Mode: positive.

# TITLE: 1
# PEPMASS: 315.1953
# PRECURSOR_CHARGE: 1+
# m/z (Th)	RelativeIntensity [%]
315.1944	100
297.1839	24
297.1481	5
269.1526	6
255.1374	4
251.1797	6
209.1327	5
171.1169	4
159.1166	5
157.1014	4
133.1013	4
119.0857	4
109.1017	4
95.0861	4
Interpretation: Neutral losses: CH2O2 + H2O to 251.1797. By mass alone: 171.1169 C13H15+, 157.1014 C12H13+, 133.1013 C10H13+, 119.0857 C9H11+, 109.1017 C8H13+, 95.0861 C7H11+. RT 527 s.

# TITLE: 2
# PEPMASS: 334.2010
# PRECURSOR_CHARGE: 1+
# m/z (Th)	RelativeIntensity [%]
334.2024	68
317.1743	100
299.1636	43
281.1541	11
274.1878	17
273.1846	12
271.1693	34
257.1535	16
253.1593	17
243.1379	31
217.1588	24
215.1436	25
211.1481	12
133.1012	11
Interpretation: Likely formula C19H24O4 ([M+NH4]+, ion C19H28NO4+). RT 520 s.
Peak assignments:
- 133.1012 C10H13+
- 211.1481 C16H19+
- 215.1436 C15H19O+
- 217.1588 C15H21O+
- 243.1379 C16H19O2+ (loss of C3H9NO2)
- 253.1593 C18H21O+ (loss of CH7NO3)
- 257.1535 C17H21O2+ (loss of C2H7NO2)
- 271.1693 C18H23O2+ (loss of CH5NO2)
- 281.1541 C19H21O2+ (loss of 2 H2O + NH3)
- 334.2024 precursor

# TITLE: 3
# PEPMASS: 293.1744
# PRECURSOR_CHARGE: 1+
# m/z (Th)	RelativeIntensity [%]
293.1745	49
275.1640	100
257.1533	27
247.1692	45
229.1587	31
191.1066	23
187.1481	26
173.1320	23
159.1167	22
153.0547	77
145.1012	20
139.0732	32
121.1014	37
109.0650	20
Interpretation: Composition C17H25O4+; not identified further. RT 530 s.
Peak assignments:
- 109.0650 C7H9O+
- 121.1014 C9H13+
- 145.1012 C11H13+
- 153.0547 C8H9O3+
- 159.1167 C12H15+
- 187.1481 C14H19+
- 191.1066 C12H15O2+
- 229.1587 C16H21O+ (loss of CH2O2 + H2O)
- 247.1692 C16H23O2+ (loss of CH2O2)
- 293.1745 precursor

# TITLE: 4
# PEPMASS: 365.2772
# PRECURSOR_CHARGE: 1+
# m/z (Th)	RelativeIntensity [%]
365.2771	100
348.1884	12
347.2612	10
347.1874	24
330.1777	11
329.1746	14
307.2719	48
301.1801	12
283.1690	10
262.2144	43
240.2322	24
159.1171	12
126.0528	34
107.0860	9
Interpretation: Best ion formula, uncertain: C19H38N2NaO3+. This scan alone may not settle the call. RT 515 s.
Peak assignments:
- 107.0860 C8H11+
- 126.0528 C4H9NNaO2+
- 159.1171 C12H15+
- 240.2322 C15H30NO+
- 262.2144 C15H29NNaO+
- 365.2771 precursor

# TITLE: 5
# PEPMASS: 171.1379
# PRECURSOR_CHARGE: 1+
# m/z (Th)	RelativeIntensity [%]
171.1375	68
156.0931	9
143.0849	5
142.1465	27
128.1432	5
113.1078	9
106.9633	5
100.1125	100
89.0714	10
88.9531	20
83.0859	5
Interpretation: Likely formula C10H18O2 ([M+H]+, ion C10H19O2+). Some main peaks are unassigned, so the spectrum may be mixed. RT 519 s.

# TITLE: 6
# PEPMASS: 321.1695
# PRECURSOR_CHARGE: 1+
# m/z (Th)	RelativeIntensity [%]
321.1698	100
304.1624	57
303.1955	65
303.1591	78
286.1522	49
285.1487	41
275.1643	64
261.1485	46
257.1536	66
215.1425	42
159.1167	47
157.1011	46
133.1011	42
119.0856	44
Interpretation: Likely formula C18H24O5 ([M+H]+, ion C18H25O5+). RT 532 s.
Peak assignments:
- 119.0856 C9H11+
- 133.1011 C10H13+
- 157.1011 C12H13+
- 159.1167 C12H15+
- 257.1536 C17H21O2+ (loss of CH2O2 + H2O)
- 261.1485 C16H21O3+ (loss of C2H4O2)
- 275.1643 C17H23O3+ (loss of CH2O2)
- 285.1487 C18H21O3+ (loss of 2 H2O)
- 303.1591 C18H23O4+ (loss of H2O)
- 321.1698 precursor

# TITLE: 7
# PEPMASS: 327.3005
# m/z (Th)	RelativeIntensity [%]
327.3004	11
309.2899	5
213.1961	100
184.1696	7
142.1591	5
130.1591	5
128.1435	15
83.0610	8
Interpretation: Likely formula C19H38N2O2 ([M+H]+, ion C19H39N2O2+). RT 507 s.
Peak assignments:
- 83.0610 C4H7N2+
- 128.1435 C8H18N+
- 130.1591 C8H20N+
- 142.1591 C9H20N+
- 184.1696 C11H22NO+
- 213.1961 C12H25N2O+
- 327.3004 precursor

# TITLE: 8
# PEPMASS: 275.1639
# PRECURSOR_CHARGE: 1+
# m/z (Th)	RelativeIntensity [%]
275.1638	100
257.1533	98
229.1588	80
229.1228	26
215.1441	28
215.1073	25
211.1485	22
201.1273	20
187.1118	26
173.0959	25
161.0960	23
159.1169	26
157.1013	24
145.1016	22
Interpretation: Composition C17H23O3+; not identified further. RT 530 s.
Peak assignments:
- 145.1016 C11H13+
- 157.1013 C12H13+
- 159.1169 C12H15+
- 161.0960 C11H13O+
- 173.0959 C12H13O+
- 187.1118 C13H15O+ (loss of C4H8O2)
- 201.1273 C14H17O+ (loss of C3H6O2)
- 211.1485 C16H19+ (loss of CH2O2 + H2O)
- 215.1073 C14H15O2+ (loss of C3H8O)
- 215.1441 C15H19O+ (loss of C2H4O2)
- 229.1228 C15H17O2+ (loss of C2H6O)
- 229.1588 C16H21O+ (loss of CH2O2)
- 275.1638 precursor

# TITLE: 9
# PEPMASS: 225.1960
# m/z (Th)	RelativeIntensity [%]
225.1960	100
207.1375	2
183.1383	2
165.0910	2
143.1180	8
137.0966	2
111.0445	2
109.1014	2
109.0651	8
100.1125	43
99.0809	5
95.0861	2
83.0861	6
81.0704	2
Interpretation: [M+H]+ of C13H24N2O; best candidate, uncertain: Dicyclohexylurea, O=C(NC1CCCCC1)NC1CCCCC1. RT 510 s.
Ranked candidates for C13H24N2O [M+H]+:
- Dicyclohexylurea, O=C(NC1CCCCC1)NC1CCCCC1: 0.70
- something else: 0.30
Peak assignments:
- 81.0704 C6H9+
- 83.0861 C6H11+
- 95.0861 C7H11+
- 99.0809 C6H11O+
- 100.1125 C6H14N+
- 109.0651 C7H9O+
- 109.1014 C8H13+
- 137.0966 C9H13O+ (loss of C4H12N2)
- 143.1180 C7H15N2O+ (loss of C6H10)
- 225.1960 precursor

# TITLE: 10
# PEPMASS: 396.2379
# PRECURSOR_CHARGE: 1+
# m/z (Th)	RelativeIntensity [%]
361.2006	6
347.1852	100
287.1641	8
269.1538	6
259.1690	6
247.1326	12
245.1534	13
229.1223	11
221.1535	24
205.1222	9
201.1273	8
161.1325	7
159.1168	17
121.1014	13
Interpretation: Likely formula C21H30O6 ([M+NH4]+, ion C21H34NO6+). RT 515 s.

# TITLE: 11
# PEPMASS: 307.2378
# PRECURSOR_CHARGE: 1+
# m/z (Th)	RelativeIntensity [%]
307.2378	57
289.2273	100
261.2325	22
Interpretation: Likely formula C18H30N2O2 ([M+H]+, ion C18H31N2O2+). RT 519 s.

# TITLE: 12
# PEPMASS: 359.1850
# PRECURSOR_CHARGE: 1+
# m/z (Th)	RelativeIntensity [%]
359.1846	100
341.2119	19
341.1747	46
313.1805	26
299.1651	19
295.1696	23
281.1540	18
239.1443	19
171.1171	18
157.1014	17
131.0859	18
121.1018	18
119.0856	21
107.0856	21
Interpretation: Composition C21H27O5+; not identified further. RT 526 s.
Peak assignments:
- 107.0856 C8H11+
- 119.0856 C9H11+
- 121.1018 C9H13+
- 131.0859 C10H11+
- 157.1014 C12H13+
- 171.1171 C13H15+
- 239.1443 C17H19O+
- 281.1540 C19H21O2+ (loss of C2H6O3)
- 295.1696 C20H23O2+ (loss of CH2O2 + H2O)
- 299.1651 C19H23O3+ (loss of C2H4O2)
- 313.1805 C20H25O3+ (loss of CH2O2)
- 359.1846 precursor

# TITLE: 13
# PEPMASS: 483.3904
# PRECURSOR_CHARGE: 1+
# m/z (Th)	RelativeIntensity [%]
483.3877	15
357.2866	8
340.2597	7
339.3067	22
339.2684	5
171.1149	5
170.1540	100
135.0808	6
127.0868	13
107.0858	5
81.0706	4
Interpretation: Formula candidates: C26H51N4O4+ (score 0.33, explains 89%). By mass alone: 135.0808 C9H11O+, 127.0868 C6H11N2O+, 107.0858 C8H11+. RT 516 s.

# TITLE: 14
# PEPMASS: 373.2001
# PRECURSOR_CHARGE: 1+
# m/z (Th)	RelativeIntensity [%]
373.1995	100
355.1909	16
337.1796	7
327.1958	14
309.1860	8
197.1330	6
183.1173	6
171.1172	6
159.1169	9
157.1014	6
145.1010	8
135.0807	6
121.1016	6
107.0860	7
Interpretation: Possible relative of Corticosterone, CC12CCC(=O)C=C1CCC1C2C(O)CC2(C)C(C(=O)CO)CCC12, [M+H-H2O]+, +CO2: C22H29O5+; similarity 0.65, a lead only. Formula candidates: C22H29O5+ (score 0.86, explains 76%). Under C22H29O5+: main product ions: 355.1909 C22H27O4+, 327.1958 C21H27O3+, 309.1860 C21H25O2+, 197.1330 C15H17+, 183.1173 C14H15+, 171.1172 C13H15+, 159.1169 C12H15+, 157.1014 C12H13+, 145.1010 C11H13+, 135.0807 C9H11O+, 121.1016 C9H13+, 107.0860 C8H11+. Neutral losses: H2O to 355.1909, 2 H2O to 337.1796, CH2O2 to 327.1958, CH2O2 + H2O to 309.1860. RT 527 s.

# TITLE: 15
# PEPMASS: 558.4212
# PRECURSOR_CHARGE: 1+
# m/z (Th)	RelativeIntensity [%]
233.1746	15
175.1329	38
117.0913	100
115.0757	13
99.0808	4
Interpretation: [M+NH4]+ of C27H56O10; best candidate, uncertain: PPG (9), CC(O)COC(C)COC(C)COC(C)COC(C)COC(C)COC(C)COC(C)COC(C)CO. RT 508 s.
Ranked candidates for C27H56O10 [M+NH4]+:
- PPG (9), CC(O)COC(C)COC(C)COC(C)COC(C)COC(C)COC(C)COC(C)COC(C)CO: 0.66
- something else: 0.34
Peak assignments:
- 99.0808 C6H11O+
- 115.0757 C6H11O2+
- 117.0913 C6H13O2+
- 175.1329 C9H19O3+
- 233.1746 C12H25O4+

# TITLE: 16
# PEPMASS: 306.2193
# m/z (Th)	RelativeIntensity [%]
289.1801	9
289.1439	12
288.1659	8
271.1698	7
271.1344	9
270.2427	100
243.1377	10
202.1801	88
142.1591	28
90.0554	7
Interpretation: Neutral losses: HCl to 270.2427. By mass alone: 142.1591 C9H20N+, 90.0554 C3H8NO2+. RT 508 s.

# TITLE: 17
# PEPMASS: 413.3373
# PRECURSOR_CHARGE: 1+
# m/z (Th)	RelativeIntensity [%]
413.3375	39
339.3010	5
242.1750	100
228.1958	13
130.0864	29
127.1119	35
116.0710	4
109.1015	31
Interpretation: By mass alone: 130.0864 C6H12NO2+, 127.1119 C8H15O+, 109.1015 C8H13+. RT 518 s.

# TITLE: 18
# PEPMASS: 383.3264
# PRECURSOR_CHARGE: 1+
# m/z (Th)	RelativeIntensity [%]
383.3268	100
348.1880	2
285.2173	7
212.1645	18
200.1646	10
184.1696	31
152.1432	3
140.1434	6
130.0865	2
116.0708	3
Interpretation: Formula candidates: C22H43N2O3+ (score 0.76, explains 78%). If right, neutral C22H42N2O3, [M+H]+. Under C22H43N2O3+: assigned ions: 285.2173 C15H29N2O3+, 212.1645 C12H22NO2+, 200.1646 C11H22NO2+, 184.1696 C11H22NO+, 152.1432 C10H18N+, 140.1434 C9H18N+, 130.0865 C6H12NO2+, 116.0708 C5H10NO2+. RT 513 s.

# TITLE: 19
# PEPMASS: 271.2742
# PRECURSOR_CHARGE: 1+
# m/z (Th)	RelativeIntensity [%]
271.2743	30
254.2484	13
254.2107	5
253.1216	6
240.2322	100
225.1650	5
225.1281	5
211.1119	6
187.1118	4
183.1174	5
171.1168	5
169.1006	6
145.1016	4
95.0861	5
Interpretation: Formula candidates: C16H35N2O+ (score 0.82, explains 42%). If right, neutral C16H34N2O, [M+H]+. Under C16H35N2O+: fragments: 254.2484 C16H32NO+, 240.2322 C15H30NO+, 95.0861 C7H11+. Neutral losses: NH3 to 254.2484, CH5N to 240.2322. RT 516 s.

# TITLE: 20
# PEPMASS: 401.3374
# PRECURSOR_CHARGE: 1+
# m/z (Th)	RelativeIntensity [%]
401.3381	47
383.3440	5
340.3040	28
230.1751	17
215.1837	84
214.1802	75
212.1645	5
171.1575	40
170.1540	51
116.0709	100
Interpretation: Best ion formula, uncertain: C22H45N2O4+. This spectrum alone may not be enough to confirm it. RT 517 s.
Peak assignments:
- 116.0709 C5H10NO2+
- 170.1540 C10H20NO+
- 212.1645 C12H22NO2+
- 214.1802 C12H24NO2+
- 230.1751 C12H24NO3+
- 401.3381 precursor

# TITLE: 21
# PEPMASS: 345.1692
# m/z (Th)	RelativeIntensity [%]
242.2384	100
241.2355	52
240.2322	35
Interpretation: Composition C20H25O5+; not identified further. This scan alone may not settle the call. Some main peaks are unassigned, so the spectrum may be mixed. RT 513 s.

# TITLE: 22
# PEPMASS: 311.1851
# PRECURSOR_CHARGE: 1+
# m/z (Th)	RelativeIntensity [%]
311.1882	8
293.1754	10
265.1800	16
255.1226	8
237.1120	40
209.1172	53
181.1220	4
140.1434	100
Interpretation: Likely formula C17H26O5 ([M+H]+, ion C17H27O5+). RT 509 s.
Peak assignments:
- 181.1220 C11H17O2+
- 209.1172 C12H17O3+
- 237.1120 C13H17O4+ (loss of C4H10O)
- 255.1226 C13H19O5+ (loss of C4H8)
- 265.1800 C16H25O3+ (loss of CH2O2)
- 293.1754 C17H25O4+ (loss of H2O)
- 311.1882 precursor

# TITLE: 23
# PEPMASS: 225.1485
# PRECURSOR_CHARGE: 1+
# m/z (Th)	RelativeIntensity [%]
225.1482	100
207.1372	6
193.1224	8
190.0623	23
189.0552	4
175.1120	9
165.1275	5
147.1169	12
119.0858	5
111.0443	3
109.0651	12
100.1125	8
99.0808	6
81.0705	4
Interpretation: Likely formula C13H20O3 ([M+H]+, ion C13H21O3+). RT 512 s.
Peak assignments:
- 81.0705 C6H9+
- 99.0808 C6H11O+
- 109.0651 C7H9O+
- 111.0443 C6H7O2+
- 119.0858 C9H11+
- 147.1169 C11H15+ (loss of C2H6O3)
- 165.1275 C11H17O+ (loss of C2H4O2)
- 175.1120 C12H15O+ (loss of CH6O2)
- 193.1224 C12H17O2+ (loss of CH4O)
- 225.1482 precursor

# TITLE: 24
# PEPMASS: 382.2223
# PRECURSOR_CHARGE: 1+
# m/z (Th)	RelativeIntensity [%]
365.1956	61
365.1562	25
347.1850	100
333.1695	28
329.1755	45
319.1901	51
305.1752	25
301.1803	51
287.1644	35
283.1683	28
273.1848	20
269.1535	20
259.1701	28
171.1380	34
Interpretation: Likely formula C20H28O6 ([M+NH4]+, ion C20H32NO6+). RT 529 s.
Peak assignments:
- 171.1380 C10H19O2+
- 259.1701 C17H23O2+
- 269.1535 C18H21O2+
- 273.1848 C18H25O2+
- 287.1644 C18H23O3+ (loss of C2H9NO3)
- 301.1803 C19H25O3+ (loss of CH7NO3)
- 305.1752 C18H25O4+ (loss of C2H7NO2)
- 329.1755 C20H25O4+ (loss of 2 H2O + NH3)

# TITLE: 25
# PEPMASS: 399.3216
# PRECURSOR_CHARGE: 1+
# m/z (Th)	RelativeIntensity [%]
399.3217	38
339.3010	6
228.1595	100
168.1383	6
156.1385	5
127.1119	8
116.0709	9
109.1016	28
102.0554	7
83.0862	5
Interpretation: Best ion formula, uncertain: C22H43N2O4+. RT 511 s.
Peak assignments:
- 83.0862 C6H11+
- 102.0554 C4H8NO2+
- 109.1016 C8H13+
- 116.0709 C5H10NO2+
- 127.1119 C8H15O+
- 156.1385 C9H18NO+
- 168.1383 C10H18NO+
- 228.1595 C12H22NO3+
- 339.3010 C20H39N2O2+ (loss of C2H4O2)
- 399.3217 precursor

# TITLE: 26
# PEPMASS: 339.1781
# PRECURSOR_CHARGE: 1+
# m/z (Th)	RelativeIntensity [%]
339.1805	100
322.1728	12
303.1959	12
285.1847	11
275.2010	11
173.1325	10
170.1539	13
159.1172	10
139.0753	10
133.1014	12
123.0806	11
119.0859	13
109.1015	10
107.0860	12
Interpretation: Likely formula C16H28O6 ([M+Na]+, ion C16H28NaO6+). This ion alone may not settle the call. RT 511 s.
Peak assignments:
- 107.0860 C8H11+
- 109.1015 C8H13+
- 119.0859 C9H11+
- 123.0806 C8H11O+
- 133.1014 C10H13+
- 139.0753 C8H11O2+
- 159.1172 C12H15+
- 173.1325 C13H17+
- 339.1805 precursor

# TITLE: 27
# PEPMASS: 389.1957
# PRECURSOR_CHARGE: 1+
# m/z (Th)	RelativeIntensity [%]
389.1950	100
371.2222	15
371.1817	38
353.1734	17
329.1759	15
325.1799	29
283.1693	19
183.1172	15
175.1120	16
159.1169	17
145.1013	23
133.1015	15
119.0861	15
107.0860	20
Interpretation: Composition C22H29O6+; not identified further. RT 520 s.
Ranked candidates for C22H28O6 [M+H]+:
- Quassin, COC1=CC(C)C2CC3OC(=O)CC4C(C)=C(OC)C(=O)C(C2(C)C1=O)C34C: 0.14
- something else: 0.86
Peak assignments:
- 107.0860 C8H11+
- 119.0861 C9H11+
- 133.1015 C10H13+
- 145.1013 C11H13+
- 159.1169 C12H15+
- 175.1120 C12H15O+
- 183.1172 C14H15+
- 283.1693 C19H23O2+
- 325.1799 C21H25O3+ (loss of CH2O2 + H2O)
- 329.1759 C20H25O4+ (loss of C2H4O2)
- 389.1950 precursor

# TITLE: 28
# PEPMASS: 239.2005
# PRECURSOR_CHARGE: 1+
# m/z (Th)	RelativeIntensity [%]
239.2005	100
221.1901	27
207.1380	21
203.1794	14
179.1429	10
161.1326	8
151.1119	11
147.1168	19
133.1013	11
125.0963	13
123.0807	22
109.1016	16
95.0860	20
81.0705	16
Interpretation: Likely formula C15H26O2 ([M+H]+, ion C15H27O2+). RT 521 s.
Peak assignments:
- 81.0705 C6H9+
- 95.0860 C7H11+
- 109.1016 C8H13+
- 123.0807 C8H11O+
- 125.0963 C8H13O+
- 151.1119 C10H15O+ (loss of C5H12O)
- 161.1326 C12H17+ (loss of C3H10O2)
- 179.1429 C12H19O+ (loss of C3H8O)
- 203.1794 C15H23+ (loss of 2 H2O)
- 221.1901 C15H25O+ (loss of H2O)
- 239.2005 precursor

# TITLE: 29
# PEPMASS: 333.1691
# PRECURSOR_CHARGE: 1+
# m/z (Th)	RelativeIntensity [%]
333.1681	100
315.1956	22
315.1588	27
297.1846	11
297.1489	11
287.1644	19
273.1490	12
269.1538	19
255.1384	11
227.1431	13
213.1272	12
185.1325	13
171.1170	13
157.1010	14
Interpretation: Neutral losses: H2O to 315.1588, CH2O2 to 287.1644, CH2O2 + H2O to 269.1538, C6H10O5 to 171.1170. By mass alone: 171.1170 C13H15+. RT 509 s.

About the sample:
Source given for the study: environmental samples
MS platform: Q Exactive
Preparation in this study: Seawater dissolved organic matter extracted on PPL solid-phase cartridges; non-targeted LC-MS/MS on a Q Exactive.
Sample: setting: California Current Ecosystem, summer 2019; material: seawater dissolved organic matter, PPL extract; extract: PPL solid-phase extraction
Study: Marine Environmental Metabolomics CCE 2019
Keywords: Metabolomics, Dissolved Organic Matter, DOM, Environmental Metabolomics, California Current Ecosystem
